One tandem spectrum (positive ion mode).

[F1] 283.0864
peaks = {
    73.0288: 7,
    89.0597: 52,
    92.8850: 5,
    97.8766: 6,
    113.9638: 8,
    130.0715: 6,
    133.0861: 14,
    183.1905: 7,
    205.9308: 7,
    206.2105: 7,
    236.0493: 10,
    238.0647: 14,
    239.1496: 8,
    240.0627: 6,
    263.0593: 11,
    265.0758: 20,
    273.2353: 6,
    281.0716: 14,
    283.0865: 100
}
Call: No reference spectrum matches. Tentative formulas, best first: C11H15N4O3S+, score 0.33. Neutral losses: H2O to 265.0758, CH3NO to 238.0647. Low-mass fragments fit 133.0861 C6H13O3+, 89.0597 C4H9O2+, 73.0288 C3H5O2+. Commonly read as 133.0861 (polyethylene glycol unit), 89.0597 (polyethylene glycol unit), though other structures fit. Observed at 1.9 min.

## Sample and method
Study organism: Homo sapiens
Acquired on: Q Exactive
Preparation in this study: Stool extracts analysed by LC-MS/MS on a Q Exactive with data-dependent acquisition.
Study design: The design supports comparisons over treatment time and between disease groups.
Time: week 2
Clinical group: inflammatory bowel disease
Dataset: Untargeted Metabolomics Samples UCSD
